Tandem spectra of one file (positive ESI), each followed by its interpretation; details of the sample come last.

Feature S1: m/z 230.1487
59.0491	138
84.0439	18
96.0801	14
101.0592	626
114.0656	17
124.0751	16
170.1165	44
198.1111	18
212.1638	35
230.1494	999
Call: Ion formula probably C10H20N3O3+. RT 176 s.
Assigned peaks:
- 230.1494 = C10H20N3O3+ precursor
- 170.1165 = C9H16NO2+
- 101.0592 = C5H9O2+
- 59.0491 = C3H7O+

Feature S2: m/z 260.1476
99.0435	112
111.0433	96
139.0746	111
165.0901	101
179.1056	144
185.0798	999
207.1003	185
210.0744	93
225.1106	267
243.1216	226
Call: Ion formula probably C12H22NO5+. RT 207 s.
Assigned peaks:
- 243.1216 = C12H19O5+
- 225.1106 = C12H17O4+
- 207.1003 = C12H15O3+
- 185.0798 = C9H13O4+
- 179.1056 = C11H15O2+
- 165.0901 = C10H13O2+
- 139.0746 = C8H11O2+
- 111.0433 = C6H7O2+
- 99.0435 = C5H7O2+

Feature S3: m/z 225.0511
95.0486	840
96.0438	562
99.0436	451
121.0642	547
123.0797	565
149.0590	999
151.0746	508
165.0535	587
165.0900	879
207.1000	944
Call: Ion C9H14KO4+, likely [M+K]+ of C9H14O4; structure open. This ion alone may not settle the call. RT 216 s.
Assigned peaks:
- 151.0746 = C9H11O2+
- 149.0590 = C9H9O2+
- 123.0797 = C8H11O+
- 121.0642 = C8H9O+
- 99.0436 = C5H7O2+
- 95.0486 = C6H7O+

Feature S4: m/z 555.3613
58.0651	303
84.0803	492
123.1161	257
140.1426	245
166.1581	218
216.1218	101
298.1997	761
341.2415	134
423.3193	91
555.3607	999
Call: Ion C29H51N2O8+, likely [M+H]+ of C29H50N2O8; structure open. RT 232 s.
Assigned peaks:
- 555.3607 = C29H51N2O8+ precursor
- 423.3193 = C24H43N2O4+
- 341.2415 = C18H33N2O4+
- 298.1997 = C16H28NO4+
- 216.1218 = C10H18NO4+
- 166.1581 = C11H20N+
- 140.1426 = C9H18N+
- 123.1161 = C9H15+
- 84.0803 = C5H10N+
- 58.0651 = C3H8N+

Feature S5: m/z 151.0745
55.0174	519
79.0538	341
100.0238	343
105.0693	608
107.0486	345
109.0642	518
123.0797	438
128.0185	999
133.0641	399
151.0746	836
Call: Ion formula C9H11O2+; adduct and structure open. RT 243 s.
Assigned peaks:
- 151.0746 = C9H11O2+ precursor
- 133.0641 = C9H9O+
- 123.0797 = C8H11O+
- 109.0642 = C7H9O+
- 107.0486 = C7H7O+
- 105.0693 = C8H9+
- 79.0538 = C6H7+
- 55.0174 = C3H3O+

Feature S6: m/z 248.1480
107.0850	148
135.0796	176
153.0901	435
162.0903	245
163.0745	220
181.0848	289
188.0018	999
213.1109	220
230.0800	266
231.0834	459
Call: Ion formula probably C11H22NO5+. RT 251 s.
Assigned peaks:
- 213.1109 = C11H17O4+
- 181.0848 = C10H13O3+
- 163.0745 = C10H11O2+
- 162.0903 = C10H12NO+
- 153.0901 = C9H13O2+
- 135.0796 = C9H11O+
- 107.0850 = C8H11+

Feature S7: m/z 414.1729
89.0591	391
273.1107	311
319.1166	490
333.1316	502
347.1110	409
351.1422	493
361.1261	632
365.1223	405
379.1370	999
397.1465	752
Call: Formula candidates: C19H28NO9+ 0.81. Assuming C19H28NO9+: fragment formulas: 397.1465 C19H25O9+, 379.1370 C19H23O8+, 361.1261 C19H21O7+, 351.1422 C18H23O7+, 347.1110 C18H19O7+, 333.1316 C18H21O6+, 319.1166 C17H19O6+, 273.1107 C16H17O4+, 89.0591 C4H9O2+. Losses from the precursor: NH3 to 397.1465, H2O + NH3 to 379.1370. RT 258 s.

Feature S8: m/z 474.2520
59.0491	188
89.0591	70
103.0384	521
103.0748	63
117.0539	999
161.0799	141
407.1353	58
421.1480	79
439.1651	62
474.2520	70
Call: [M+NH4]+ of C19H36O12; best candidate, uncertain: COC(=O)COCCOCCOCCOCCOCCOCCOCCOCC(=O)O. Likely class: Carboxylic acids and derivatives. RT 264 s.
Candidates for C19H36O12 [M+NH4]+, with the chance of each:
- COC(=O)COCCOCCOCCOCCOCCOCCOCCOCC(=O)O: 52%
- none of these: 48%
Assigned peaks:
- 474.2520 = C19H40NO12+ precursor
- 161.0799 = C7H13O4+
- 117.0539 = C5H9O3+
- 103.0748 = C5H11O2+
- 103.0384 = C4H7O3+
- 89.0591 = C4H9O2+
- 59.0491 = C3H7O+

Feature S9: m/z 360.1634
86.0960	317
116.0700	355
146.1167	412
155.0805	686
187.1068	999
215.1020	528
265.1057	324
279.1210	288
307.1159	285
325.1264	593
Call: Ion formula C16H26NO8+; adduct and structure open. RT 273 s.
Assigned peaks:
- 325.1264 = C16H21O7+
- 307.1159 = C16H19O6+
- 279.1210 = C15H19O5+
- 265.1057 = C14H17O5+

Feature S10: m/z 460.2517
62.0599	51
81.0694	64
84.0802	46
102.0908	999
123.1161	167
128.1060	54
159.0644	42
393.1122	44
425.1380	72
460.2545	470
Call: Formula candidates: C22H38NO9+ 0.59. Assuming C22H38NO9+: main product ions: 159.0644 C7H11O4+, 123.1161 C9H15+, 81.0694 C6H9+. RT 274 s.

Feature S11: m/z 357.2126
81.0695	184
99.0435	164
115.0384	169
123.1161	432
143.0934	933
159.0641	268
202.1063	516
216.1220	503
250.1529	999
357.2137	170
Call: Fragments with one fitting formula: 123.1161 C9H15+, 115.0384 C5H7O3+, 99.0435 C5H7O2+, 81.0695 C6H9+. RT 280 s.

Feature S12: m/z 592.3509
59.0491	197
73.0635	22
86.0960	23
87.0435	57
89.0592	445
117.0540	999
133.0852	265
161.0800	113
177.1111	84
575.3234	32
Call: Likely COC(=O)COCCOCCOCCOCCOCCOCCOCCOCCOCCOCCOCCO (C25H50O14, [M+NH4]+). Likely class: Carboxylic acids and derivatives. RT 289 s.
Candidates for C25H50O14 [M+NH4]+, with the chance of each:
- COC(=O)COCCOCCOCCOCCOCCOCCOCCOCCOCCOCCOCCO: 73%
- none of these: 27%
Assigned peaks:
- 177.1111 = C8H17O4+ (*CCOCCOCCOCCO)
- 161.0800 = C7H13O4+
- 133.0852 = C6H13O3+ (*CCOCCOCCO)
- 117.0540 = C5H9O3+
- 89.0592 = C4H9O2+ (*CCOCCO)
- 87.0435 = C4H7O2+
- 59.0491 = C3H7O+

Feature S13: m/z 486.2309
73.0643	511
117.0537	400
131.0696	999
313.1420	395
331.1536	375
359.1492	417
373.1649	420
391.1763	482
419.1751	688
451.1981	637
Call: Ion formula C23H36NO10+; adduct and structure open. RT 402 s.

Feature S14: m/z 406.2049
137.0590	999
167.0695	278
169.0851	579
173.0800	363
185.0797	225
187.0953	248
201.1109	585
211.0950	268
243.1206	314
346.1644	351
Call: Ion C18H32NO9+, likely [M+NH4]+ of C18H28O9; structure open. RT 435 s.
Assigned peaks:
- 243.1206 = C12H19O5+
- 211.0950 = C11H15O4+
- 201.1109 = C10H17O4+
- 187.0953 = C9H15O4+
- 185.0797 = C9H13O4+
- 173.0800 = C8H13O4+
- 169.0851 = C9H13O3+
- 167.0695 = C9H11O3+
- 137.0590 = C8H9O2+

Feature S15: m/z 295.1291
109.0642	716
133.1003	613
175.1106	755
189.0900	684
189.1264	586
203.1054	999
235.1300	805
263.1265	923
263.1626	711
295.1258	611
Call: Ion C14H24KO4+, likely [M+K]+ of C14H24O4; structure open. This ion alone may not settle the call. RT 471 s.
Assigned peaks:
- 295.1258 = C14H24KO4+ precursor
- 189.1264 = C13H17O+
- 175.1106 = C12H15O+
- 133.1003 = C10H13+
- 109.0642 = C7H9O+

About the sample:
Source given for the study: environmental samples
Method: laboratory 30
Material: algae extract 15% in marine DOM
Extract: PPL solid-phase extraction
Project: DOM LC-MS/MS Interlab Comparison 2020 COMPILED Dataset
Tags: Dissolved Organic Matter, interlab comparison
